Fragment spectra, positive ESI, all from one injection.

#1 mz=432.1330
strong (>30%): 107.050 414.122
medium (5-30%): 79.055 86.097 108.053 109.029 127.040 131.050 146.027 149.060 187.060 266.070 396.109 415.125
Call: Candidate ion formulas, none certain: C18H26NO9S+ 0.83. Top candidate: [M+H]+ of C18H25NO9S. Under C18H26NO9S+: fragment formulas: 414.122 C18H24NO8S+, 266.070 C9H16NO6S+, 187.060 C8H11O5+, 149.060 C9H9O2+, 146.027 C5H8NO2S+, 131.050 C9H7O+, 127.040 C6H7O3+, 109.029 C6H5O2+, 107.050 C7H7O+, 86.097 C5H12N+, 79.055 C6H7+. Retention time: 5.3 min.

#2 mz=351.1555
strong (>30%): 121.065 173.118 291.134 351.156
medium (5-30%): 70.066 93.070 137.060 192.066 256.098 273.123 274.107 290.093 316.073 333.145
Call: Likely formula C17H22N2O6 ([M+H]+, ion C17H23N2O6+). (p = 0.81). Retention time: 5.3 min.
Peaks: m/z 70.066 C4H8N+ | m/z 93.070 C7H9+ | m/z 121.065 C8H9O+ | m/z 137.060 C8H9O2+ | m/z 173.118 C9H17O3+ | m/z 192.066 C10H10NO3+ | m/z 256.098 C15H14NO3+ | m/z 333.145 C17H21N2O5+ | m/z 351.156 C17H23N2O6+ precursor

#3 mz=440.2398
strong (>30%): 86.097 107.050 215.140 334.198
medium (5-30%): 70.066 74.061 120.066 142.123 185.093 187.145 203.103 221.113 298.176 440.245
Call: Tentative composition C21H34N3O7+. This ion alone may not settle the call. (p = 0.75). Retention time: 5.3 min.
Peaks: m/z 70.066 C4H8N+ | m/z 74.061 C3H8NO+ | m/z 86.097 C5H12N+ | m/z 107.050 C7H7O+ | m/z 120.066 C4H10NO3+ | m/z 142.123 C8H16NO+ | m/z 185.093 C8H13N2O3+ | m/z 187.145 C9H19N2O2+ | m/z 203.103 C8H15N2O4+ | m/z 215.140 C10H19N2O3+ | m/z 221.113 C8H17N2O5+ | m/z 334.198 C14H28N3O6+ | m/z 440.245 C21H34N3O7+ precursor

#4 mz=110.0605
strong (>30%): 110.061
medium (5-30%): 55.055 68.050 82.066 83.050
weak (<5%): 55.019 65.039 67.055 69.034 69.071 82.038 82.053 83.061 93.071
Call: Likely formula C6H7NO ([M+H]+, ion C6H8NO+). (p = 0.70). Retention time: 5.3 min.
Peaks: m/z 55.019 C3H3O+ | m/z 55.055 C4H7+ | m/z 65.039 C5H5+ | m/z 67.055 C5H7+ | m/z 68.050 C4H6N+ | m/z 69.034 C4H5O+ | m/z 82.066 C5H8N+ | m/z 83.050 C5H7O+ | m/z 110.061 C6H8NO+ precursor

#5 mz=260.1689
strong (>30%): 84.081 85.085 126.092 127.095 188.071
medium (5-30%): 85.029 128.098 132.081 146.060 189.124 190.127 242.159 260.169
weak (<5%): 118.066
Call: Mass differences fit H2O to 242.159. By mass alone: 126.092 C7H12NO+, 85.029 C4H5O2+, 84.081 C5H10N+. Retention time: 5.4 min.

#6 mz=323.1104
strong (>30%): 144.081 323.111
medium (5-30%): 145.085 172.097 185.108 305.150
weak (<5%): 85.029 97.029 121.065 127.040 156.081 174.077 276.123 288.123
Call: Ion formula C14H20NaO7+; adduct and structure open. This ion alone may not settle the call. Retention time: 5.4 min.

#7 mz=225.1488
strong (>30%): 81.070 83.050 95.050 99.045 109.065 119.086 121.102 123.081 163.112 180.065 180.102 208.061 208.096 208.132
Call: By mass alone: 163.112 C11H15O+, 123.081 C8H11O+, 121.102 C9H13+, 119.086 C9H11+, 109.065 C7H9O+, 99.045 C5H7O2+, 95.050 C6H7O+, 83.050 C5H7O+, 81.070 C6H9+. Retention time: 5.4 min.

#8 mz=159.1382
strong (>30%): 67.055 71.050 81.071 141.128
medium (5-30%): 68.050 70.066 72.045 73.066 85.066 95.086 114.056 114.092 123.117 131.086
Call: Mass differences fit H2O to 141.128, 2 H2O to 123.117. By mass alone: 141.128 C9H17O+, 114.092 C6H12NO+, 85.066 C5H9O+, 73.066 C4H9O+. Retention time: 5.4 min.

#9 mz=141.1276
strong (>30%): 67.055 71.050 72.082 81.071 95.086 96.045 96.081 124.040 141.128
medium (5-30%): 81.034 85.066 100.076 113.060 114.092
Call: Likely formula C9H16O ([M+H]+, ion C9H17O+). Retention time: 5.4 min.

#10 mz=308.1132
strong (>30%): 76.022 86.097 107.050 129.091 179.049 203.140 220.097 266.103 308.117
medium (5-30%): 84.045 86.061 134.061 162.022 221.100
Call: Tentative composition C15H18NO6+. (p = 0.63). Retention time: 5.4 min.
Peaks: m/z 84.045 C4H6NO+ | m/z 86.061 C4H8NO+ | m/z 86.097 C5H12N+ | m/z 107.050 C7H7O+ | m/z 129.091 C7H13O2+ | m/z 134.061 C8H8NO+ | m/z 220.097 C12H14NO3+ | m/z 266.103 C13H16NO5+ | m/z 308.117 C15H18NO6+ precursor

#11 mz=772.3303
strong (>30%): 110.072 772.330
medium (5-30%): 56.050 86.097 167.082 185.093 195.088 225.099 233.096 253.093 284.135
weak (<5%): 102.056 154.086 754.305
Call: By mass alone: 167.082 C8H11N2O2+, 110.072 C5H8N3+, 86.097 C5H12N+, 56.050 C3H6N+. Retention time: 5.4 min.

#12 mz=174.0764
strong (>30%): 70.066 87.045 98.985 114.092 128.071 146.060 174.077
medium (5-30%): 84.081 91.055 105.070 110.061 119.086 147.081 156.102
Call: Tentative composition C7H12NO4+. This spectrum alone may not be enough to confirm it. (p = 0.68). Retention time: 5.4 min.
Peaks: m/z 70.066 C4H8N+ | m/z 84.081 C5H10N+ | m/z 87.045 C4H7O2+ | m/z 110.061 C6H8NO+ | m/z 128.071 C6H10NO2+ | m/z 174.077 C7H12NO4+ precursor

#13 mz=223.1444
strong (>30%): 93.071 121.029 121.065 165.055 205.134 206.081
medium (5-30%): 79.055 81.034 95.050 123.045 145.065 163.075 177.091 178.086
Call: Tentative composition C12H19N2O2+. (p = 0.79). Retention time: 5.5 min.
Peaks: m/z 79.055 C6H7+ | m/z 81.034 C5H5O+ | m/z 93.071 C7H9+ | m/z 95.050 C6H7O+ | m/z 121.029 C7H5O2+ | m/z 121.065 C8H9O+ | m/z 123.045 C7H7O2+ | m/z 145.065 C10H9O+ | m/z 163.075 C10H11O2+ | m/z 177.091 C11H13O2+ | m/z 205.134 C12H17N2O+

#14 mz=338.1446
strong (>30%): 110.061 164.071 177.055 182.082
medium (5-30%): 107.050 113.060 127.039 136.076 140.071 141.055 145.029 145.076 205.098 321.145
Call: By mass alone: 141.055 C7H9O3+, 140.071 C7H10NO2+, 136.076 C8H10NO+, 127.039 C6H7O3+, 113.060 C6H9O2+, 110.061 C6H8NO+, 107.050 C7H7O+. Retention time: 5.5 min.

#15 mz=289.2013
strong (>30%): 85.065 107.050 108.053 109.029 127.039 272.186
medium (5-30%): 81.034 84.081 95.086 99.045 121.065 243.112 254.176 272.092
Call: By mass alone: 99.045 C5H7O2+, 95.086 C7H11+, 85.065 C5H9O+, 84.081 C5H10N+, 81.034 C5H5O+. Retention time: 5.5 min.

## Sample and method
Sample origin: Cyrtopodium glutiniferum
MS platform: Q Exactive Plus
Preparation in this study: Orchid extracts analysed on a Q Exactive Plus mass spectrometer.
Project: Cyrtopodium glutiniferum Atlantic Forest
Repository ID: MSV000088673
